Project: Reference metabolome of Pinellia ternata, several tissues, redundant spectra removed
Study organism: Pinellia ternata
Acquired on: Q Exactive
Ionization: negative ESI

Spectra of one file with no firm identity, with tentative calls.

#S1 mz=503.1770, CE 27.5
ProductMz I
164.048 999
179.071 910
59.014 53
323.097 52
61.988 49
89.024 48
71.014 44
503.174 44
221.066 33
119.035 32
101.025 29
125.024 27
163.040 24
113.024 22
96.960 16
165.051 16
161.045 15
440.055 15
Tentatively C=CCc1cc(OC)c(OC2OC(CO)C(O)C(O)C2O)c(OC2OC(CO)C(O)C(O)C2O)c1 or a related isomer (C22H32O13, [M-H]-).
Peaks:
59.014 = C2H3O2-
71.014 = C3H3O2-
89.024 = C3H5O3-
164.048 = C9H8O3-•
179.071 = C10H11O3-
503.174 = precursor

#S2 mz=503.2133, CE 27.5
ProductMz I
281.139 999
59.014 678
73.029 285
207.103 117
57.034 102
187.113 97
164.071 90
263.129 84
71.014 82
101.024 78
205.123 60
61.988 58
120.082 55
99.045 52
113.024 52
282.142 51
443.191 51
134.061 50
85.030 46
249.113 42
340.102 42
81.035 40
Likely formula C21H32O10 ([M+CH3COO]-, ion C23H35O12-).
Peaks:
57.034 = C3H5O-
59.014 = C2H3O2-
71.014 = C3H3O2-
73.029 = C3H5O2-
81.035 = C5H5O-
85.030 = C4H5O2-
99.045 = C5H7O2-
101.024 = C4H5O3-
113.024 = C5H5O3-
187.113 = C13H15O-
205.123 = C13H17O2-
207.103 = C12H15O3-
263.129 = C15H19O4-
281.139 = C15H21O5-
443.191 = C21H31O10- loss of C2H4O2

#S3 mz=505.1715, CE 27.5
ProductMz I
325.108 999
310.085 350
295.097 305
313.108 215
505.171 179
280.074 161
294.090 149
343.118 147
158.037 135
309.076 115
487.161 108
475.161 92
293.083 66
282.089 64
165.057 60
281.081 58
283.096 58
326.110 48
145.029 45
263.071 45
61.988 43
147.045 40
Tentatively COc1cc(C2Oc3c(OC4OC(CO)C(O)C(O)C4O)cc(C=CCO)cc3C2CO)ccc1O or a related isomer (C25H30O11, [M-H]-).
Peaks:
145.029 = C9H5O2-
147.045 = C9H7O2-
158.037 = C10H6O2-•
165.057 = C9H9O3-
263.071 = C17H11O3-
280.074 = C17H12O4-•
293.083 = C18H13O4-
294.090 = C18H14O4-•
295.097 = C18H15O4-
309.076 = C18H13O5-
310.085 = C18H14O5-•
313.108 = C18H17O5-
325.108 = C19H17O5-
343.118 = C19H19O6-
475.161 = C24H27O10- loss of CH2O
487.161 = C25H27O10- loss of H2O
505.171 = precursor

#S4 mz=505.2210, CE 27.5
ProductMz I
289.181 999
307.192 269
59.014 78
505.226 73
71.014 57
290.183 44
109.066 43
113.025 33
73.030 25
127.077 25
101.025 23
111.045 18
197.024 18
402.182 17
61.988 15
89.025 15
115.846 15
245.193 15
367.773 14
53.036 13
By mass alone: 71.014 C3H3O2-, 59.014 C2H3O2-.

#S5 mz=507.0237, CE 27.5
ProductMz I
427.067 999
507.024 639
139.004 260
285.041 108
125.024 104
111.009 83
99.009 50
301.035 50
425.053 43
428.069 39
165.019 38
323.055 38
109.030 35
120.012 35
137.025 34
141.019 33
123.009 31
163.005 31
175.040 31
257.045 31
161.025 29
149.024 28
Ion formula probably C21H15O13S-.
Peaks:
99.009 = C4H3O3-
111.009 = C5H3O3-
125.024 = C6H5O3-
285.041 = C15H9O6-
301.035 = C15H9O7-
425.053 = C21H13O10- loss of H2O3S
427.067 = C21H15O10- loss of SO3
507.024 = precursor

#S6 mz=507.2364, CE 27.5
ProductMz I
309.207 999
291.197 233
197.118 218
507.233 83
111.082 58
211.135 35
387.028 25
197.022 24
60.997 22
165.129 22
By mass alone: 111.082 C7H11O-. Ranked ion formulas (unconfirmed): C23H40O10P- (score 0.08, explains 90%).

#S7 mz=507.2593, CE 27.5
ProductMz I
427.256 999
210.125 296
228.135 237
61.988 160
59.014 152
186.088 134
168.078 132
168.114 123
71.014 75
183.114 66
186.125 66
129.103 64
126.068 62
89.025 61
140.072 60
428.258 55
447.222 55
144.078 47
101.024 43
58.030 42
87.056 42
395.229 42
By mass alone: 168.114 C8H14N3O-, 168.078 C7H10N3O2-, 140.072 C7H10NO2-, 129.103 C6H13N2O-, 126.068 C5H8N3O-, 89.025 C3H5O3-, 71.014 C3H3O2-, 59.014 C2H3O2-.

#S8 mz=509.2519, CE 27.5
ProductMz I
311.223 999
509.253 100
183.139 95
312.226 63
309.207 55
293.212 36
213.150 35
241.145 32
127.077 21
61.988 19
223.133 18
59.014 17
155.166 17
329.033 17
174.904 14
Likely formula C24H42O9 ([M+Cl]-, ion C24H42ClO9-). Likely class: Fatty Acyls.
Peaks:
183.139 = C11H19O2-
309.207 = C18H29O4-
311.223 = C18H31O4-
509.253 = precursor

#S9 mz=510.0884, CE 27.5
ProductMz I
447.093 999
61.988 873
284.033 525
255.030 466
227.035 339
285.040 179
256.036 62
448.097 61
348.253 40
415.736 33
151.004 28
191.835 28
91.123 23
Ranked ion formulas (unconfirmed): C21H20NO14- (score 0.88, explains 79%). Under C21H20NO14-: main product ions: 285.040 C15H9O6-, 227.035 C13H7O4-.

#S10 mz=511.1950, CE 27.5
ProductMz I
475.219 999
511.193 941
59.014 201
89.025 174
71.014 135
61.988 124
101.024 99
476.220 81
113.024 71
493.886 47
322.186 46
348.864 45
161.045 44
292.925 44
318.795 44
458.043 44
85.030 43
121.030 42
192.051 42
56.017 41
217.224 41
Losses from the precursor: HCl to 475.219. By mass alone: 113.024 C5H5O3-, 101.024 C4H5O3-, 89.025 C3H5O3-, 71.014 C3H3O2-, 59.014 C2H3O2-. Commonly read as 89.025 (lactate), though other structures fit.

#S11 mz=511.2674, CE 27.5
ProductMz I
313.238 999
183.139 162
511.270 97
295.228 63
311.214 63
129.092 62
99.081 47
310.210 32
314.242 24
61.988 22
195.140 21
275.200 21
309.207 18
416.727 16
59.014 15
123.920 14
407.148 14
By mass alone: 129.092 C7H13O2-.

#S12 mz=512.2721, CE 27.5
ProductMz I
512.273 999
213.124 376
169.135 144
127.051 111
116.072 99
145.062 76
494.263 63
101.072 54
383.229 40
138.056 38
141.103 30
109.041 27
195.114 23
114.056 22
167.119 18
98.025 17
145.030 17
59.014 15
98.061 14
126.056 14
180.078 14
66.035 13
Ion formula probably C23H38N5O8-.
Peaks:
98.025 = C4H4NO2-
101.072 = C4H9N2O-
109.041 = C5H5N2O-
114.056 = C5H8NO2-
116.072 = C5H10NO2-
127.051 = C5H7N2O2-
138.056 = C7H8NO2-
141.103 = C7H13N2O-
145.030 = C9H5O2-
145.062 = C5H9N2O3-
167.119 = C9H15N2O-
169.135 = C9H17N2O-
195.114 = C10H15N2O2-
213.124 = C10H17N2O3-
383.229 = C18H31N4O5-
494.263 = C23H36N5O7- loss of H2O
512.273 = precursor

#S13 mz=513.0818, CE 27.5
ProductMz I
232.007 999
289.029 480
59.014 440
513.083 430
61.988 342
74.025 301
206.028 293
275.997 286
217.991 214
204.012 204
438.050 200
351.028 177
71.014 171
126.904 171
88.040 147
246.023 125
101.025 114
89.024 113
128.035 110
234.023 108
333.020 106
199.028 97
Losses from the precursor: C2H5NO2 to 438.050, C6H10O5 to 351.028, C6H12O6 to 333.020. By mass alone: 128.035 C5H6NO3-, 101.025 C4H5O3-, 89.024 C3H5O3-, 88.040 C3H6NO2-, 74.025 C2H4NO2-, 71.014 C3H3O2-, 59.014 C2H3O2-. Commonly read as 74.025 (glycinate), though other structures fit.

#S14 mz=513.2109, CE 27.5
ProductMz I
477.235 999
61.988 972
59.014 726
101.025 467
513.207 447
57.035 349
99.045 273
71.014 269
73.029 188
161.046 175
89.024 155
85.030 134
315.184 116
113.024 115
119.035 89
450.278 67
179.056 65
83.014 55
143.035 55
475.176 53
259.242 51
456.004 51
Losses from the precursor: HCl to 477.235. By mass alone: 161.046 C6H9O5-, 119.035 C4H7O4-, 113.024 C5H5O3-, 101.025 C4H5O3-, 99.045 C5H7O2-, 89.024 C3H5O3-, 85.030 C4H5O2-, 83.014 C4H3O2-, 73.029 C3H5O2-, 71.014 C3H3O2-, 59.014 C2H3O2-, 57.035 C3H5O-. Commonly read as 161.046 (hexose fragment), 89.024 (lactate), though other structures fit.

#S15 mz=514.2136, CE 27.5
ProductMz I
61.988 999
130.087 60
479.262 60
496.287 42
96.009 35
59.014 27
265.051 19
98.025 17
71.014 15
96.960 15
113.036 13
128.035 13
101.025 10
By mass alone: 130.087 C6H12NO2-. Ranked ion formulas (unconfirmed): C20H36NO14- (score 0.82, explains 76%); C33H28N3O3- (score 0.14, explains 75%).
